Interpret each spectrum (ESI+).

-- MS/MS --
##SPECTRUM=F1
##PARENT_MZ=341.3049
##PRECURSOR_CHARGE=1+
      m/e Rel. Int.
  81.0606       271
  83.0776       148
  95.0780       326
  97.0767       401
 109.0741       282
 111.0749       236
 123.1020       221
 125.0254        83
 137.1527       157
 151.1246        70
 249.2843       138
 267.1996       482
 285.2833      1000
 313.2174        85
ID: Composition C21H41O3+; not identified further. A better scan would help confirm this. Much of the strong signal is not assigned to this ion. tR 11.8 min.

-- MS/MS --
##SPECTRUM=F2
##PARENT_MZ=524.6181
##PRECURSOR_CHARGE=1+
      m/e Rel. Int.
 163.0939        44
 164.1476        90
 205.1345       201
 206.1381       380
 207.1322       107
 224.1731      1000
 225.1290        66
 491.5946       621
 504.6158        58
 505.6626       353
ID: Likely inorganic or metal-containing ion. A better scan would help confirm this. Estimated probability 0.78. tR 12.0 min.

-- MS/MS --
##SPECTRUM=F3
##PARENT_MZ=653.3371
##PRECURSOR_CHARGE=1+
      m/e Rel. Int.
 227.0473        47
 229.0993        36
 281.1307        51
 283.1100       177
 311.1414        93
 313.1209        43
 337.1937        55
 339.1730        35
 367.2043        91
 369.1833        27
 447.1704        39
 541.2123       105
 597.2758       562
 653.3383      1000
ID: Neutral losses: C4H8 to 597.2758. Formula candidates: C34H55O8P2+ (score 0.21, explains 100%). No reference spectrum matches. tR 12.1 min.

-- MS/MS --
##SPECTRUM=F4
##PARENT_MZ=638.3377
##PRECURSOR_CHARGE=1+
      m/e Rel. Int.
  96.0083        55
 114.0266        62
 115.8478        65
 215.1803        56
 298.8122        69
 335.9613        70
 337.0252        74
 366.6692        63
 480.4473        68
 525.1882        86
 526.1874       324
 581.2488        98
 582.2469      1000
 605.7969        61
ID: Tentative composition C33H54NO7P2+. Another ion of the same compound would help confirm this. Much of the strong signal is not assigned to this ion. tR 12.1 min.

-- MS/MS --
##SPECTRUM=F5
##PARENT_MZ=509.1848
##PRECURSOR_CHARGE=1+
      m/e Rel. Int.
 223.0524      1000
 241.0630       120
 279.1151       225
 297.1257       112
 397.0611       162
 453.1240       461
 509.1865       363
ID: Likely metal adduct ion. Estimated probability 0.66. tR 12.2 min.

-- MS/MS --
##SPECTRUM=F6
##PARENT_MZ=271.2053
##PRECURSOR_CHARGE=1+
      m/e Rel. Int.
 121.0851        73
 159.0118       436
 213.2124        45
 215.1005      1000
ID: Composition C19H27O+; not identified further. A better scan would help confirm this. Much of the strong signal is not assigned to this ion. tR 12.2 min.

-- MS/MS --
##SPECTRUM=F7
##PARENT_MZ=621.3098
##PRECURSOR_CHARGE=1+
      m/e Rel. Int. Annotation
 241.2034        80
 271.2211       136
 279.1386        51 C19H19O2+
 335.1814       165 C26H23+
 433.1399        83
 509.1909       342
 565.2504      1000 C29H43O7P2+ loss of C4H8
ID: C33H51O7P2+; most likely C33H50O7P2 as [M+H]+. No structure assigned. Likely class: Benzene and substituted derivatives. A better scan would help confirm this. Estimated probability 0.89. tR 12.3 min.
Possible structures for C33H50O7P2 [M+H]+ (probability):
CC(C)(C)c1ccc(OP2OCC3(CO2)COP(=O)(Oc2ccc(C(C)(C)C)cc2C(C)(C)C)OC3)c(C(C)(C)C)c1 (0.29)
CC(C)(C)c1ccc(OP2(=O)OCC3(CO2)COP(=O)(c2ccc(C(C)(C)C)cc2C(C)(C)C)OC3)c(C(C)(C)C)c1 (in silico) (0.03)
something else (0.68)

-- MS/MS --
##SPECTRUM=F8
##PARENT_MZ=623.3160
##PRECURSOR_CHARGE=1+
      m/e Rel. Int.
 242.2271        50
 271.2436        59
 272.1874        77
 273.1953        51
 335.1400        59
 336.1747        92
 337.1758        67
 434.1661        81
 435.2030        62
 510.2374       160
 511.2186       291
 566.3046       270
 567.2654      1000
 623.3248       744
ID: C33H51O7P2+; most likely C33H50O7P2 as [M+H]+. No structure assigned. The selected precursor is its M+2 isotope peak. Estimated probability 0.71. tR 12.3 min.

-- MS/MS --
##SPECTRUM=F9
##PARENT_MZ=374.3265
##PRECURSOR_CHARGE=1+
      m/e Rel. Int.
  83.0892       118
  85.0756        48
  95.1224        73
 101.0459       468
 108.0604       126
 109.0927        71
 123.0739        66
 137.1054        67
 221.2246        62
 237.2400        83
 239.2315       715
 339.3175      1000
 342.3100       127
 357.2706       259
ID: Tentative composition C21H44NO4+. A better scan would help confirm this. Much of the strong signal is not assigned to this ion. tR 12.5 min.

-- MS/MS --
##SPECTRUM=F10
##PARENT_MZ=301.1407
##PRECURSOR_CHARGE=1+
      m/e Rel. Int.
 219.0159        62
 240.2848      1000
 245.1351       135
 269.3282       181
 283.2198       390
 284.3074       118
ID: Composition C16H22NaO4+; not identified further. A better scan would help confirm this. tR 12.6 min.

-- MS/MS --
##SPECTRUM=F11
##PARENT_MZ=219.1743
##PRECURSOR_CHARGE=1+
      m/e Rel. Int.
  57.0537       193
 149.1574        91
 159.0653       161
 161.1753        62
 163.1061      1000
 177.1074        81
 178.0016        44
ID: Tentative composition C15H23O+. A better scan would help confirm this. Much of the strong signal is not assigned to this ion. tR 12.7 min.

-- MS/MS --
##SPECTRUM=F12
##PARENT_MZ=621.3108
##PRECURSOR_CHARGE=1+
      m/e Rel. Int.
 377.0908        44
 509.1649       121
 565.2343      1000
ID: Composition C33H51O7P2+; not identified further. A better scan would help confirm this. Much of the strong signal is not assigned to this ion. tR 13.0 min.

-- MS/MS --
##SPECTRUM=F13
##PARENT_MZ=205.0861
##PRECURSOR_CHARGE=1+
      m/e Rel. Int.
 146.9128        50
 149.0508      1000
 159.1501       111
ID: Tentative composition C12H13O3+. A better scan would help confirm this. Much of the strong signal is not assigned to this ion. tR 13.2 min.

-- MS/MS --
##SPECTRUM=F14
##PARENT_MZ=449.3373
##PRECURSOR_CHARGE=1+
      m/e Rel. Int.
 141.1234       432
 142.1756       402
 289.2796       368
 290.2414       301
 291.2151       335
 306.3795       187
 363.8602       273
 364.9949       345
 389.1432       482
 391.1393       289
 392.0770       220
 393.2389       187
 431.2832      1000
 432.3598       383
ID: Tentative composition C26H45N2O4+. A better scan would help confirm this. Much of the strong signal is not assigned to this ion. tR 13.5 min.

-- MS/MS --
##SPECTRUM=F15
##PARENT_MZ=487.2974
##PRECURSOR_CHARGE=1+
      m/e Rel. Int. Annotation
 319.1100       190 C17H20O4P+ loss of C12H24
 375.1732      1000 C21H28O4P+ loss of C8H16
 431.2356       146 C25H36O4P+ loss of C4H8
ID: [M+H]+ of C29H43O4P; best candidate, uncertain: CC(C)(C)c1cc2c(c(C(C)(C)C)c1)OP(=O)(O)Oc1c(cc(C(C)(C)C)cc1C(C)(C)C)C2. Likely class: Organic phosphoric acids and derivatives. Estimated probability 0.54. tR 13.6 min.
Possible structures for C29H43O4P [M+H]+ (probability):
CC(C)(C)c1cc2c(c(C(C)(C)C)c1)OP(=O)(O)Oc1c(cc(C(C)(C)C)cc1C(C)(C)C)C2 (0.54)
CC(C)(C)c1ccc2c(C(C)(C)C)c1Cc1c(C(C)(C)C)ccc(c1C(C)(C)C)OP(=O)(O)O2 (0.04)
COP1(=O)Oc2c(cc(C(C)(C)C)cc2C(C)(C)C)-c2cc(C(C)(C)C)cc(C(C)(C)C)c2O1 (0.04)
CC(C)(C)c1cc2c(c(C(C)(C)C)c1)Cc1c(cc(C(C)(C)C)cc1C(C)(C)C)OP(=O)(O)O2 (0.04)
something else (0.34)

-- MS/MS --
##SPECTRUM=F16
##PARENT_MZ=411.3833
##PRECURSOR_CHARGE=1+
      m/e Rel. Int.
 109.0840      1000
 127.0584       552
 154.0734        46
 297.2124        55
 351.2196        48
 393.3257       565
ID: Composition C26H51O3+; not identified further. A better scan would help confirm this. Much of the strong signal is not assigned to this ion. tR 13.7 min.

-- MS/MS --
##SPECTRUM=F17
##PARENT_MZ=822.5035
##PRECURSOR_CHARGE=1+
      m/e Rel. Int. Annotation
 164.0072        63 C4H3N3NaO3+
 219.1750       137 C15H23O+
 241.1569        29 C15H22NaO+
 325.1530        71 C17H22N2NaO3+
 368.1590       239 C18H23N3NaO4+
 370.1747        32 C18H25N3NaO4+
 382.1750        50 C19H25N3NaO4+
 386.1699       159 C18H25N3NaO5+
 586.3267       333
 601.3503        55 C36H50NaO6+
 604.3374       149
 765.4347        31
 766.4417        72 C44H61N3NaO7+ loss of C4H8
 822.5045      1000 C48H69N3NaO7+ (precursor)
ID: C48H69N3NaO7+; most likely C48H69N3O7 as [M+Na]+. No structure assigned. Estimated probability 0.89. tR 13.8 min.
Possible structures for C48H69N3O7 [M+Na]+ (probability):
CC(C)(C)c1cc(Cn2c(=O)n(Cc3cc(C(C)(C)C)c(O)c(C(C)(C)C)c3)c(=O)n(Cc3cc(C(C)(C)C)c(O)c(C(C)(C)CO)c3)c2=O)cc(C(C)(C)C)c1O (in silico) (0.07)
CC(C)(C)c1cc(Cn2c(=O)n(Cc3cc(C(C)(C)C)c(O)c(C(C)(C)C)c3)c(=O)n(C(O)c3cc(C(C)(C)C)c(O)c(C(C)(C)C)c3)c2=O)cc(C(C)(C)C)c1O (in silico) (0.04)
CC(C)(C)c1cc(Cn2c(=O)n(Cc3cc(C(C)(C)C)c(O)c(C(C)(C)C)c3)c(=O)n(Cc3cc(C(C)(C)C)c(O)c(C(C)(C)C)c3O)c2=O)cc(C(C)(C)C)c1O (in silico) (0.04)
something else (0.85)

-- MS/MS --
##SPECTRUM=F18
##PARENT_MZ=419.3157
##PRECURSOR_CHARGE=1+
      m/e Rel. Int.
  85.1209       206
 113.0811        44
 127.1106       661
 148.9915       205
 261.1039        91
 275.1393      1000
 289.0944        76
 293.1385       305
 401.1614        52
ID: Tentative composition C26H43O4+. A better scan would help confirm this. Much of the strong signal is not assigned to this ion. tR 13.9 min.

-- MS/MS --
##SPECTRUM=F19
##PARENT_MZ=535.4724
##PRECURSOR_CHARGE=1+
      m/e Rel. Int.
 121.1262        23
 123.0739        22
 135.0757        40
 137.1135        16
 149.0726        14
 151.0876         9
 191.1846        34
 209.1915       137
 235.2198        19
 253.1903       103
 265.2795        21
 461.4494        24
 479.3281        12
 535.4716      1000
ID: Composition C34H63O4+; not identified further. A better scan would help confirm this. tR 13.9 min.

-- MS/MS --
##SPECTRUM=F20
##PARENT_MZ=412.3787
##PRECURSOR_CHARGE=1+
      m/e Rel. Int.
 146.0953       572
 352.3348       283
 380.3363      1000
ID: Composition C25H50NO3+; not identified further. A better scan would help confirm this. Much of the strong signal is not assigned to this ion. tR 14.0 min.

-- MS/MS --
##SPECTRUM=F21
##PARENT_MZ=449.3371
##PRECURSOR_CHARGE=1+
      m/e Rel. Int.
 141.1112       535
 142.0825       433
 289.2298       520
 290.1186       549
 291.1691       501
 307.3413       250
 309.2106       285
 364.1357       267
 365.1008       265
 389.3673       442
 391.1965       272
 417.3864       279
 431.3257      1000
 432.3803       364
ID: Tentative composition C26H45N2O4+. Much of the strong signal is not assigned to this ion. tR 14.2 min.

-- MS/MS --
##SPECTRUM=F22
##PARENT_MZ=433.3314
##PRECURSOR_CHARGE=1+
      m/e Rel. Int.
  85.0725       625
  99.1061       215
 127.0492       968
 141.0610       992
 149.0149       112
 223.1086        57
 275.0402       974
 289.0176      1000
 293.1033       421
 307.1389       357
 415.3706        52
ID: Tentative composition C27H45O4+. A better scan would help confirm this. Much of the strong signal is not assigned to this ion. tR 14.3 min.

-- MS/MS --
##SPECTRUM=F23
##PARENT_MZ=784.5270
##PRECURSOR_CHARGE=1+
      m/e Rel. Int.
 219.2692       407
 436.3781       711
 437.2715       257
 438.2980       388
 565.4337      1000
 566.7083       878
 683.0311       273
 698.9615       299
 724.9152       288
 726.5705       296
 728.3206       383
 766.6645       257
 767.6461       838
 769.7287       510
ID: Tentative composition C48H70N3O6+. Another ion of the same compound would help confirm this. Much of the strong signal is not assigned to this ion. tR 14.5 min.

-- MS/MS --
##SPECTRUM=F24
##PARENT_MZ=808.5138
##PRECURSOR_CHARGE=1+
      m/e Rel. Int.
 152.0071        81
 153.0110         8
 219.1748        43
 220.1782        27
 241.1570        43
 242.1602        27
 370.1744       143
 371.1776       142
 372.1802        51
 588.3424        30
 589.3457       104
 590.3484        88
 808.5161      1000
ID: Tentative composition C48H69N3NaO6+. The selected precursor is its M+2 isotope peak. Estimated probability 0.66. tR 14.5 min.

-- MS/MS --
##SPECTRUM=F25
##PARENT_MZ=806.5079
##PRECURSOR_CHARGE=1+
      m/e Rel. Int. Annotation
 152.0070        63 C3H3N3NaO3+
 219.1747        47 C15H23O+
 241.1568        46 C15H22NaO+
 370.1741       238 C18H25N3NaO4+
 588.3416       171 C33H47N3NaO5+
 806.5096      1000 C48H69N3NaO6+ (precursor)
ID: Tentatively CC(C)Cc1cc(Cn2c(=O)n(Cc3cc(CC(C)C)c(O)c(C(C)(C)C)c3)c(=O)n(Cc3cc(CC(C)C)c(O)c(C(C)(C)C)c3)c2=O)cc(C(C)(C)C)c1O or a related isomer (C48H69N3O6, [M+Na]+). Likely class: Benzene and substituted derivatives. Estimated probability 0.51. tR 14.6 min.
Possible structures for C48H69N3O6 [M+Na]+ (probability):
Irganox 3114, CC(C)(C)c1cc(Cn2c(=O)n(Cc3cc(C(C)(C)C)c(O)c(C(C)(C)C)c3)c(=O)n(Cc3cc(C(C)(C)C)c(O)c(C(C)(C)C)c3)c2=O)cc(C(C)(C)C)c1O (0.30)
CC(C)Cc1cc(Cn2c(=O)n(Cc3cc(CC(C)C)c(O)c(C(C)(C)C)c3)c(=O)n(Cc3cc(CC(C)C)c(O)c(C(C)(C)C)c3)c2=O)cc(C(C)(C)C)c1O (0.03)
something else (0.67)

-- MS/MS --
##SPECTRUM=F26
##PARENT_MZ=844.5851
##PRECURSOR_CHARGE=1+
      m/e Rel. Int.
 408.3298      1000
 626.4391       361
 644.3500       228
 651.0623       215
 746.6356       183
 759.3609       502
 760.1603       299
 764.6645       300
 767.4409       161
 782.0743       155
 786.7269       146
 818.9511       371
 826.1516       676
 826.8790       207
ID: Tentative composition C49H83NO8P+. tR 14.6 min.

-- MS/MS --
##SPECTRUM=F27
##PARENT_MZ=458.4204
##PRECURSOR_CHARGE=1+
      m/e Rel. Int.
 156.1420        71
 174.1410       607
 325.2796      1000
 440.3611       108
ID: Composition C27H56NO4+; not identified further. A better scan would help confirm this. tR 14.7 min.

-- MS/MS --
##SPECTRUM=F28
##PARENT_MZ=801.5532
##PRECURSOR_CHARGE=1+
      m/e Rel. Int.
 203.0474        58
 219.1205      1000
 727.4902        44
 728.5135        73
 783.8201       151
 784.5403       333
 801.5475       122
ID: Tentative composition C48H73N4O6+. Another ion of the same compound would help confirm this. tR 14.8 min.

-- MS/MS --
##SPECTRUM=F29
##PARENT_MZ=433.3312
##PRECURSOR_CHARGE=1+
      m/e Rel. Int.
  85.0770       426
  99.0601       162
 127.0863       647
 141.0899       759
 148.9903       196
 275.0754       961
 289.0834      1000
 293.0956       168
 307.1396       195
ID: Tentative composition C27H45O4+. A better scan would help confirm this. Much of the strong signal is not assigned to this ion. tR 14.9 min.

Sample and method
Sample origin: Homo sapiens
Mass spectrometer: LTQ Velos ETD
Sample: clinical group: reference population (no known metabolic disease); material: cerebrospinal fluid; method: lipidomics LC-MS/MS positive mode
Dataset: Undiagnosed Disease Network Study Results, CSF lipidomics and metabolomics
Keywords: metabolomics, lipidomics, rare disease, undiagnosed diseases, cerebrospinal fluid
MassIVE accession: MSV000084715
